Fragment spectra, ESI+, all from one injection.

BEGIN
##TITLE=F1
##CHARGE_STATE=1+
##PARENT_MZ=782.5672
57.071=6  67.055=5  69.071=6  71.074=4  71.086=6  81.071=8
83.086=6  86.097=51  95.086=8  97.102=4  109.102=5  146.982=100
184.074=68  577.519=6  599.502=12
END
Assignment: C42H82NNaO8P+; most likely C42H82NO8P as [M+Na]+. No structure assigned. Class: Glycerophospholipids. Observed at 5.5 min.
Peak formulas, by exact mass: m/z 599.502 C37H68NaO4+ | m/z 146.982 C2H5NaO4P+ | m/z 109.102 C8H13+ | m/z 97.102 C7H13+ | m/z 95.086 C7H11+ | m/z 86.097 C5H12N+ | m/z 83.086 C6H11+ | m/z 81.071 C6H9+ | m/z 71.086 C5H11+ | m/z 69.071 C5H9+ | m/z 67.055 C5H7+ | m/z 57.071 C4H9+

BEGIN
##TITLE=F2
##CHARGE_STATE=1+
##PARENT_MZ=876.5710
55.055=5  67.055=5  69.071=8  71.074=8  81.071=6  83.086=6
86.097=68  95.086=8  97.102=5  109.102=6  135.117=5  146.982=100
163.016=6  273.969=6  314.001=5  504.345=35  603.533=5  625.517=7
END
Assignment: Fragments with one fitting formula: 109.102 C8H13+, 97.102 C7H13+, 95.086 C7H11+, 86.097 C5H12N+, 83.086 C6H11+, 81.071 C6H9+, 69.071 C5H9+. Observed at 5.6 min.

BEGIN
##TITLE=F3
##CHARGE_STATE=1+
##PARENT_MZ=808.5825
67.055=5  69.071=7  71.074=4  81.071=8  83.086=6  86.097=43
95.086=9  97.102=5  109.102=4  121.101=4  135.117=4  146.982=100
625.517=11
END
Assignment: C44H84NNaO8P+; most likely C44H84NO8P as [M+Na]+. No structure assigned. Class: Glycerophospholipids. Observed at 5.7 min.
Peak formulas, by exact mass: m/z 146.982 C2H5NaO4P+ | m/z 135.117 C10H15+ | m/z 121.101 C9H13+ | m/z 109.102 C8H13+ | m/z 97.102 C7H13+ | m/z 95.086 C7H11+ | m/z 86.097 C5H12N+ | m/z 83.086 C6H11+ | m/z 81.071 C6H9+ | m/z 69.071 C5H9+ | m/z 67.055 C5H7+

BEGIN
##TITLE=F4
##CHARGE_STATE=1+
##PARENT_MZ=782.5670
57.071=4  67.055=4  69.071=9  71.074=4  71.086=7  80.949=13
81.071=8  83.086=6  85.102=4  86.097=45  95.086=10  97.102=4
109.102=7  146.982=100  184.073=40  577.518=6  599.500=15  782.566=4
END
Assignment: C42H82NNaO8P+; most likely C42H82NO8P as [M+Na]+. No structure assigned. Class: Glycerophospholipids. Observed at 5.7 min.
Peak formulas, by exact mass: m/z 782.566 precursor | m/z 577.518 C35H70NaO4+ | m/z 146.982 C2H5NaO4P+ | m/z 109.102 C8H13+ | m/z 97.102 C7H13+ | m/z 95.086 C7H11+ | m/z 86.097 C5H12N+ | m/z 85.102 C6H13+ | m/z 83.086 C6H11+ | m/z 81.071 C6H9+ | m/z 71.086 C5H11+ | m/z 69.071 C5H9+ | m/z 67.055 C5H7+ | m/z 57.071 C4H9+

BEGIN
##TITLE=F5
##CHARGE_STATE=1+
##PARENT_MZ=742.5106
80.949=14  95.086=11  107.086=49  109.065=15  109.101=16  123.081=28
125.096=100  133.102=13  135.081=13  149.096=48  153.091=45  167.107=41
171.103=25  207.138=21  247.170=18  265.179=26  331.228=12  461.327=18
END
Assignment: Likely Nigericin, COC1CC(CC2CCC(C)C(C(C)C(=O)O)O2)OC2(OC(C)(C3CCC(C)(C4OC(C5OC(O)(CO)C(C)CC5C)CC4C)O3)CC2C)C1C or a close isomer (C40H68O11, [M+NH4]+). Observed at 5.8 min.
Candidates for C40H68O11 [M+NH4]+, with the chance of each: Nigericin, COC1CC(CC2CCC(C)C(C(C)C(=O)O)O2)OC2(OC(C)(C3CCC(C)(C4OC(C5OC(O)(CO)C(C)CC5C)CC4C)O3)CC2C)C1C (0.34) | Abierixin, COC1CC(CC(O)CCC(C)C=C(C)C(=O)O)OC2(OC(C)(C3CCC(C)(C4OC(C5OC(O)(CO)C(C)CC5C)CC4C)O3)CC2C)C1C (0.17) | CC1CC(C)C(O)(CO)OC1C1CC(C)C(C2(C)CCC(C3(C)CC(C)C4(OC(CC5CCC(C)C(C(C)C(=O)O)O5)CC(CO)C4C)O3)O2)O1 (0.05) | something else (0.44)
Peak formulas, by exact mass: m/z 461.327 C28H45O5+ | m/z 331.228 C21H31O3+ | m/z 247.170 C16H23O2+ | m/z 207.138 C13H19O2+ | m/z 171.103 C9H15O3+ | m/z 167.107 C10H15O2+ | m/z 153.091 C9H13O2+ | m/z 149.096 C10H13O+ | m/z 135.081 C9H11O+ | m/z 133.102 C10H13+ | m/z 125.096 C8H13O+ | m/z 123.081 C8H11O+ | m/z 109.101 C8H13+ | m/z 109.065 C7H9O+ | m/z 107.086 C8H11+ | m/z 95.086 C7H11+

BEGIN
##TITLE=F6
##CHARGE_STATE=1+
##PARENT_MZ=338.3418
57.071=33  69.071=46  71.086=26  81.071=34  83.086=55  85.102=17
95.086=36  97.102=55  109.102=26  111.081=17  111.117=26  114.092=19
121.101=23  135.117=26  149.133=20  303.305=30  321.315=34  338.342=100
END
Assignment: C22H44NO+; most likely C22H43NO as [M+H]+. No structure assigned. Class: Fatty Acyls. Observed at 5.8 min.
Peak formulas, by exact mass: m/z 338.342 precursor | m/z 321.315 C22H41O+ (loss of NH3) | m/z 303.305 C22H39+ (loss of H2O + NH3) | m/z 149.133 C11H17+ | m/z 135.117 C10H15+ | m/z 121.101 C9H13+ | m/z 114.092 C6H12NO+ | m/z 111.117 C8H15+ | m/z 111.081 C7H11O+ | m/z 109.102 C8H13+ | m/z 97.102 C7H13+ | m/z 95.086 C7H11+ | m/z 85.102 C6H13+ | m/z 83.086 C6H11+ | m/z 81.071 C6H9+ | m/z 71.086 C5H11+ | m/z 69.071 C5H9+ | m/z 57.071 C4H9+

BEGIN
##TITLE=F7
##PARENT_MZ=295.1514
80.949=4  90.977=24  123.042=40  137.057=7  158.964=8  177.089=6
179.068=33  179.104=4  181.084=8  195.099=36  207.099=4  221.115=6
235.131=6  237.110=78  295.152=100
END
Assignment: Tentative composition C14H24NaO5+. Observed at 5.9 min.
Peak formulas, by exact mass: m/z 295.152 precursor | m/z 237.110 C11H18NaO4+ (loss of C3H6O) | m/z 235.131 C12H20NaO3+ (loss of C2H4O2) | m/z 221.115 C11H18NaO3+ (loss of C3H6O2) | m/z 207.099 C10H16NaO3+ (loss of C4H8O2) | m/z 195.099 C9H16NaO3+ | m/z 181.084 C8H14NaO3+ | m/z 179.068 C8H12NaO3+ | m/z 177.089 C9H14NaO2+ | m/z 137.057 C6H10NaO2+ | m/z 123.042 C5H8NaO2+

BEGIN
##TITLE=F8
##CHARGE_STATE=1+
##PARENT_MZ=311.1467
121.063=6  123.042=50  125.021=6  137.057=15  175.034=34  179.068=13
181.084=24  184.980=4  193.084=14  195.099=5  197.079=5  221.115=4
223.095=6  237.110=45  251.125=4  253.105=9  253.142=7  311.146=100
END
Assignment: C14H24NaO6+; most likely C14H24O6 as [M+Na]+. No structure assigned. Observed at 5.9 min.
Peak formulas, by exact mass: m/z 311.146 precursor | m/z 253.142 C12H22NaO4+ (loss of C2H2O2) | m/z 253.105 C11H18NaO5+ (loss of C3H6O) | m/z 251.125 C12H20NaO4+ (loss of C2H4O2) | m/z 237.110 C11H18NaO4+ (loss of C3H6O2) | m/z 223.095 C10H16NaO4+ (loss of C4H8O2) | m/z 221.115 C11H18NaO3+ (loss of C3H6O3) | m/z 197.079 C8H14NaO4+ | m/z 195.099 C9H16NaO3+ | m/z 193.084 C9H14NaO3+ | m/z 181.084 C8H14NaO3+ | m/z 179.068 C8H12NaO3+ | m/z 137.057 C6H10NaO2+ | m/z 125.021 C4H6NaO3+ | m/z 123.042 C5H8NaO2+ | m/z 121.063 C6H10NaO+

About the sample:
Mass spectrometer: Q Exactive
Preparation in this study: Fecal extracts and synthetic bile acid standards analysed by LC-MS/MS on a Q Exactive; some samples spiked with standards at 0.3 uM.
Material: phenylalanine-conjugated bile acid standard
Run type: standard
Project: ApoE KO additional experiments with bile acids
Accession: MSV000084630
